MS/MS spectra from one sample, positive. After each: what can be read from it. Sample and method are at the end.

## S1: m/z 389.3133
283.068, 25
271.126, 30
245.116, 26
214.122, 30
195.100, 26
194.094, 100
143.071, 30
135.116, 17 = C10H15+
130.065, 58 = C9H8N+
80.063, 20
79.055, 31
77.038, 30 = C6H5+
67.055, 55 = C5H7+
55.054, 23 = C4H7+
Result: Best ion formula, uncertain: C22H42N2NaO2+. This ion alone may not settle the call. RT 667 s.

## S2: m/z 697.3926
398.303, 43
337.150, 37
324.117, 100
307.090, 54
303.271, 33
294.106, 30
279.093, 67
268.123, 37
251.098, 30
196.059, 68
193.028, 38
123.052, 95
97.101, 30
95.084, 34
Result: Low-mass fragments fit 97.101 C7H13+. RT 630 s.

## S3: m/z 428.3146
133.099, 17
107.086, 24 = C8H11+
106.064, 14 = C7H8N+
105.071, 18
95.085, 52 = C7H11+
95.049, 100 = C6H7O+
93.069, 10 = C7H9+
91.054, 20 = C7H7+
81.069, 32 = C6H9+
79.054, 38 = C6H7+
67.054, 36 = C5H7+
65.039, 11 = C5H5+
57.069, 14 = C4H9+
55.054, 73 = C4H7+
Result: Ion C27H42NO3+, likely [M+H]+ of C27H41NO3; structure open. RT 631 s.
Candidates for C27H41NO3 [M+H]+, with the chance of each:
  CC(C)CCCC(C)C1CCC2C3CC(=NO)C4=CC(=O)C(O)=CC4(C)C3CCC12C, p=19%
  C=C1CCC2C(C)(C(=O)OC)CCCC2(C)C1CCc1ccoc1CN1CCCCC1, p=5%
  something else, p=76%

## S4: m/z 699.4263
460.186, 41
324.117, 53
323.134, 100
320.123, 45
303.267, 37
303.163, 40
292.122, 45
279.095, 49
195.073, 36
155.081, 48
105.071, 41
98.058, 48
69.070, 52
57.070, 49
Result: Low-mass fragments fit 105.071 C8H9+, 69.070 C5H9+, 57.070 C4H9+. RT 642 s.

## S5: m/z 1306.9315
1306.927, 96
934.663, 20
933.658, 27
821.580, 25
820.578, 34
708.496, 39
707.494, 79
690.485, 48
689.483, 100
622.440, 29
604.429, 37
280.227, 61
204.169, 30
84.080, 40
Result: Low-mass fragments fit 84.080 C5H10N+. Often a marker: 84.080 (lysine or pipecolate immonium); isomers are possible. RT 652 s.

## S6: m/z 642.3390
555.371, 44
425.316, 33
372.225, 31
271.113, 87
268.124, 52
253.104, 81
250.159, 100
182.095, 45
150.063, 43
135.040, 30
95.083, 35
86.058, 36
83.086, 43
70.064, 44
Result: Low-mass fragments fit 83.086 C6H11+, 70.064 C4H8N+. Often a marker: 70.064 (proline immonium); isomers are possible. RT 670 s.

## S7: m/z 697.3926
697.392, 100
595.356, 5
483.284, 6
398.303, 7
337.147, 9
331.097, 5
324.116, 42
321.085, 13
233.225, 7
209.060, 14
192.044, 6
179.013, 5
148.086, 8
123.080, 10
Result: Low-mass fragments fit 123.080 C8H11O+. Formula candidates: C32H61N2O12S+, score 0.13. RT 628 s.

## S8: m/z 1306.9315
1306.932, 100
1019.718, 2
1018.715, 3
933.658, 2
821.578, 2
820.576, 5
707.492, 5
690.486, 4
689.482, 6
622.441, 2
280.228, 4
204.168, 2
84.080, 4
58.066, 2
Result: Low-mass fragments fit 84.080 C5H10N+, 58.066 C3H8N+. Often a marker: 84.080 (lysine or pipecolate immonium); isomers are possible. RT 644 s.

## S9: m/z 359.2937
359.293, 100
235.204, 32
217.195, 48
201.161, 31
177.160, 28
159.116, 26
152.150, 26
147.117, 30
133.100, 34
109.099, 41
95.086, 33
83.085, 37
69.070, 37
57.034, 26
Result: Ion formula C24H39O2+; adduct and structure open. RT 637 s.

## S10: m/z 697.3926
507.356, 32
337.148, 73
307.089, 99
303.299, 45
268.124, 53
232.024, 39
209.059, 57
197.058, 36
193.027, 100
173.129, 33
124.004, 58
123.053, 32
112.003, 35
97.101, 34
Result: Low-mass fragments fit 112.003 C4H2NO3+, 97.101 C7H13+. RT 629 s.

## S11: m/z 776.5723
776.571, 100 = precursor
760.551, 13
759.542, 24 = C38H79O14+ (loss of NH3)
310.192, 4 = C21H26O2+•
265.163, 3 = C12H25O6+
257.246, 7 = C16H33O2+
221.136, 6
177.112, 11 = C8H17O4+
161.116, 4 = C8H17O3+
133.085, 30 = C6H13O3+
111.115, 4
89.059, 30 = C4H9O2+
73.063, 5
71.085, 9 = C5H11+
Result: [M+NH4]+ of C38H78O14; a weak lead is CCCCCCCCCCCCOCCOCCOCCOCCOCCOCCOCCOCCOCCOCCOCCOCCOCCO or something close to it. Likely class: Organooxygen compounds. RT 639 s.
Candidates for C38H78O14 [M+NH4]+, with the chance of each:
  CCCCCCCCCCCCOCCOCCOCCOCCOCCOCCOCCOCCOCCOCCOCCOCCOCCO, p=37%
  something else, p=63%

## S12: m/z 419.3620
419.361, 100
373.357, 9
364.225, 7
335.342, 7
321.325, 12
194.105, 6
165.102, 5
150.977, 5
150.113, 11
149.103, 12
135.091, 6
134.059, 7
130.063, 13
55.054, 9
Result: Neutral losses: CH2O2 to 373.357. Low-mass fragments fit 150.113 C6H16NO3+, 135.091 C8H11N2+, 55.054 C4H7+. RT 626 s.

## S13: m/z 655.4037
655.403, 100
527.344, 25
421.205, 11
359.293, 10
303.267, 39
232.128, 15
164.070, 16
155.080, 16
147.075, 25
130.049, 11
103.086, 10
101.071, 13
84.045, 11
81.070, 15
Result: Low-mass fragments fit 147.075 C5H11N2O3+, 130.049 C5H8NO3+, 103.086 C4H11N2O+, 101.071 C4H9N2O+, 84.045 C4H6NO+, 81.070 C6H9+. Often a marker: 84.045 (glutamate or glutamine fragment); isomers are possible. RT 625 s.

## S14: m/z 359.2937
326.185, 27
190.129, 32
166.122, 23
135.079, 23
119.085, 35 = C9H11+
107.086, 34 = C8H11+
105.069, 28
95.049, 27 = C6H7O+
93.068, 32
81.070, 100 = C6H9+
79.053, 23 = C6H7+
67.054, 45 = C5H7+
57.070, 32 = C4H9+
55.055, 27 = C4H7+
Result: Best ion formula, uncertain: C24H39O2+. RT 637 s.

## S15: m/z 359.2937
178.969, 16
167.085, 16 = C13H11+
144.081, 17
121.100, 32
107.085, 16 = C8H11+
105.070, 17 = C8H9+
96.050, 20
94.073, 16
91.054, 79 = C7H7+
81.070, 29 = C6H9+
79.053, 21 = C6H7+
77.039, 18 = C6H5+
67.054, 100 = C5H7+
55.054, 85 = C4H7+
Result: Ion C24H39O2+, likely [M+H]+ of C24H38O2; structure open. RT 637 s.

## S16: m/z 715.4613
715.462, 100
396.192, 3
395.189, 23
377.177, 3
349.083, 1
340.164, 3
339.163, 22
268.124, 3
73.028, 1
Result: Formula candidates: C37H64N4NaO8+, score 0.09. RT 623 s.

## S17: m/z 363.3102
288.067, 11
110.103, 12
107.048, 8 = C7H7O+
95.086, 10 = C7H11+
89.059, 44
86.061, 90
85.076, 8
79.054, 13 = C6H7+
71.086, 26 = C5H11+
69.070, 10 = C5H9+
67.053, 23
58.074, 12
57.069, 100 = C4H9+
55.056, 9
Result: [M+H]+ of C20H42O5; probably 3,6,9,12-Tetraoxatetracosan-1-ol, CCCCCCCCCCCCOCCOCCOCCOCCO or a near isomer. RT 666 s.
Candidates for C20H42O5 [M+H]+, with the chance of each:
  3,6,9,12-Tetraoxatetracosan-1-ol, CCCCCCCCCCCCOCCOCCOCCOCCO, p=42%
  2-[2-[2-(2-hydroxyethoxy)tetradecan-4-yloxy]ethoxy]ethanol, CCCCCCCCCCC(CC(C)OCCO)OCCOCCO, p=3%
  something else, p=55%

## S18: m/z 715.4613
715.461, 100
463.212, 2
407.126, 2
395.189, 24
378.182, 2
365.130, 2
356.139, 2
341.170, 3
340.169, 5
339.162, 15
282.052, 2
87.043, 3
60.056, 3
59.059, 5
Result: Low-mass fragments fit 87.043 C4H7O2+, 59.059 C2H7N2+. RT 625 s.

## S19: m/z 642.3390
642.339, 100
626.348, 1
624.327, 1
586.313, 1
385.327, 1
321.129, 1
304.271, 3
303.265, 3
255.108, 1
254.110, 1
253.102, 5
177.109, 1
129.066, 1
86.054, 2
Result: Neutral losses: H2O to 624.327. RT 670 s.

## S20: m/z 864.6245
177.111, 5
133.085, 19 = C6H13O3+
117.091, 8 = C6H13O2+
99.116, 5 = C7H15+
89.059, 100 = C4H9O2+
87.044, 9 = C4H7O2+
85.100, 15 = C6H13+
73.065, 5 = C4H9O+
71.086, 24 = C5H11+
69.070, 5 = C5H9+
57.070, 23 = C4H9+
Result: Ion C42H90NO16+, likely [M+NH4]+ of C42H86O16; structure open. Likely class: Organooxygen compounds. RT 631 s.
Candidates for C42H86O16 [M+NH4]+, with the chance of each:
  CCCCCCCCCCCCOCCOCCOCCOCCOCCOCCOCCOCCOCCOCCOCCOCCOCCOCCOCCO, p=30%
  something else, p=70%

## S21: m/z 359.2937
149.096, 15 = C10H13O+
109.066, 14 = C7H9O+
93.069, 36 = C7H9+
92.057, 24
91.055, 50 = C7H7+
83.086, 22 = C6H11+
81.070, 20 = C6H9+
79.053, 16 = C6H7+
77.038, 26 = C6H5+
69.070, 18 = C5H9+
67.054, 39 = C5H7+
57.070, 20 = C4H9+
56.057, 54
55.054, 100 = C4H7+
Result: Best ion formula, uncertain: C24H39O2+. RT 633 s.

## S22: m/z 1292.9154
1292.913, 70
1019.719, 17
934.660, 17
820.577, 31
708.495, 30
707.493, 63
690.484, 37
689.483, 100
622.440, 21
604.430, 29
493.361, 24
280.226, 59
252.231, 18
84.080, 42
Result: Ion formula C66H122N11O14+; adduct and structure open. RT 641 s.

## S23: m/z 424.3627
194.094, 49
187.111, 21
181.063, 26
172.109, 22
171.076, 20
161.095, 23 = C11H13O+
122.095, 30
93.069, 25 = C7H9+
89.060, 59
72.044, 30
71.086, 71 = C5H11+
70.064, 20
69.070, 32 = C5H9+
57.070, 100 = C4H9+
Result: Best ion formula, uncertain: C22H50NO6+. RT 664 s.

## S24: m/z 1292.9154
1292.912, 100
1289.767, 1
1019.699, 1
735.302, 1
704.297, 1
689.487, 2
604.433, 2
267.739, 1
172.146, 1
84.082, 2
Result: Ion formula C66H122N11O14+; adduct and structure open. A better scan would help confirm this. RT 649 s.

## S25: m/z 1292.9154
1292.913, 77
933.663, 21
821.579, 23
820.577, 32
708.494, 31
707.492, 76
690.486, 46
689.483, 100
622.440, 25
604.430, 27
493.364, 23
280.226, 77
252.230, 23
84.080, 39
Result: Ion formula C66H122N11O14+; adduct and structure open. RT 647 s.

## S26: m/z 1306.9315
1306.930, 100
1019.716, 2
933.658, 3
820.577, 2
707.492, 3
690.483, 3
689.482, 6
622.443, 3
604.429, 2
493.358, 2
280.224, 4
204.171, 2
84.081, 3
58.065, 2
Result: Low-mass fragments fit 84.081 C5H10N+, 58.065 C3H8N+. Often a marker: 84.081 (lysine or pipecolate immonium); isomers are possible. RT 652 s.

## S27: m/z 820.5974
820.596, 100 = precursor
804.569, 5 = C39H82NO15+ (loss of CH4)
803.570, 9 = C40H83O15+ (loss of NH3)
684.435, 5
600.451, 4
573.345, 5
301.273, 6 = C18H37O3+
257.248, 5 = C16H33O2+
177.111, 12
133.086, 6 = C6H13O3+
89.059, 30 = C4H9O2+
87.045, 6
85.100, 12
71.086, 5 = C5H11+
Result: Ion C40H86NO15+, likely [M+NH4]+ of C40H82O15; structure open. Likely class: Organooxygen compounds. RT 638 s.
Candidates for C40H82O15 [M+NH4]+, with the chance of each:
  CCCCCCCCCCCCOCCOCCOCCOCCOCCOCCOCCOCCOCCOCCOCCOCCOCCOCCO, p=38%
  CCCCCCOCCOCCOCCOCCOCCOCCOCCOCCOCCOCCOCCOCCOCCOCCOCCCCCC, p=18%
  something else, p=44%

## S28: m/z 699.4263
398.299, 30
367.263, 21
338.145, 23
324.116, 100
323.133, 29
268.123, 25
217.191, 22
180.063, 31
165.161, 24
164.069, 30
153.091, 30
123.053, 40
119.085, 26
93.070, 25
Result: Low-mass fragments fit 119.085 C9H11+, 93.070 C7H9+. RT 640 s.

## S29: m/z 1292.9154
1292.914, 100 = precursor
1104.770, 2
1018.717, 2
934.652, 1
933.656, 3
707.491, 5
690.490, 2
689.483, 5
622.443, 1
604.429, 2
493.363, 1
280.226, 4 = C17H30NO2+
252.229, 3
84.080, 2 = C5H10N+
Result: Ion formula C66H122N11O14+; adduct and structure open. Likely class: Peptidomimetics. RT 640 s.

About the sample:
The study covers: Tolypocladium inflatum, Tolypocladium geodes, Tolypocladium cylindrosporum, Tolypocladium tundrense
Acquired on: 6545 Q-TOF LC/MS
Preparation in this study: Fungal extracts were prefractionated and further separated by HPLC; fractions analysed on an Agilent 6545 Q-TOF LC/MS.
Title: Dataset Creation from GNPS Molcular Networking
